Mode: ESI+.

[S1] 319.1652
124.0765 28 C7H10NO+ (loss of C10H13NO3)
126.0929 15
134.0603 34 C8H8NO+ (loss of C9H15NO3)
135.0597 10
148.0758 100 C9H10NO+ (loss of C8H13NO3)
166.0880 84
173.1662 16
176.0690 22
185.0357 10
188.0659 12
192.1005 21
193.1118 14
194.0822 91 C10H12NO3+ (loss of C7H11NO)
194.1269 12
195.0824 29
273.1586 11 C16H21N2O2+ (loss of CH2O2)
291.1043 13
291.1711 33 C16H23N2O3+ (loss of CO)
294.1974 11
300.0041 11
301.1551 57 C17H21N2O3+ (loss of H2O)
319.1677 24
Call: Likely formula C17H22N2O4 ([M+H]+, ion C17H23N2O4+). This scan alone may not settle the call. Retention time: 3.3 min.
Ranked candidates for C17H22N2O4 [M+H]+: CCc1c(Cc2[nH]c(C(=O)O)c(C)c2CC)[nH]c(C(=O)O)c1C 22%; CCc1c(Cc2[nH]c(C(=O)O)c(CC)c2C)[nH]c(C(=O)O)c1C 3%; not listed 75%

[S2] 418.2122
120.0814 6 C8H10N+
221.1079 6 C15H13N2+ (loss of C10H15NO3)
234.1138 7 C13H16NO3+ (loss of C12H12N2)
249.1370 9 C17H17N2+ (loss of C8H11NO3)
250.1424 4 C14H20NO3+ (loss of C11H8N2)
294.1382 95 C18H18N2O2+•
295.1416 14
296.1474 4
418.2122 100 C25H28N3O3+ precursor
Call: Ion formula probably C25H28N3O3+. This scan alone may not settle the call. Retention time: 3.4 min.

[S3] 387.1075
123.0456 24
133.0280 20 C8H5O2+
149.0595 13 C9H9O2+
150.0665 26 C9H10O2+•
173.0603 16 C11H9O2+
177.1211 12
193.0497 100 C10H9O4+ (loss of C10H10O4)
194.0541 24
201.0525 27
205.0524 13
263.0570 18
283.0578 19
295.0945 18 C18H15O4+ (loss of C2H4O4)
307.0952 35 C19H15O4+ (loss of CH4O4)
325.1061 40 C19H17O5+ (loss of CH2O3)
326.0828 49
343.1157 25 C19H19O6+ (loss of CO2)
351.0872 89 C20H15O6+ (loss of 2 H2O)
352.0938 22 C20H16O6+•
369.1000 48
385.1743 61
385.2273 16
Call: Tentatively DCA-CC, COc1cc(C2Oc3c(OC)cc(C=CC(=O)O)cc3C2C(=O)O)ccc1O or a related isomer (C20H18O8, [M+H]+). Retention time: 3.5 min.
Ranked candidates for C20H18O8 [M+H]+: DCA-CC, COc1cc(C2Oc3c(OC)cc(C=CC(=O)O)cc3C2C(=O)O)ccc1O 32%; 8,5'-Diferulic acid, COc1cc(C=C(C(=O)O)c2cc(C=CC(=O)O)cc(OC)c2O)ccc1O 8%; COc1cc(C=CC(=O)O)ccc1Oc1cc(C=CC(=O)O)cc(OC)c1O 6%; COc1ccc(C=C(Oc2ccc(C=CC(=O)O)cc2OC)C(=O)O)cc1O 5%; COc1cc(C=CC(=O)O)ccc1Oc1c(C=CC(=O)O)ccc(O)c1OC 5%; not listed 44%

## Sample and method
Species: Homo sapiens
Mass spectrometer: impact
Material: feces
Time: day 6
Clinical group: healthy
Method: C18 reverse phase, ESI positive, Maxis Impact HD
Extract: ethanol-water (9:1)
Data set: Malawi Legume Study
MassIVE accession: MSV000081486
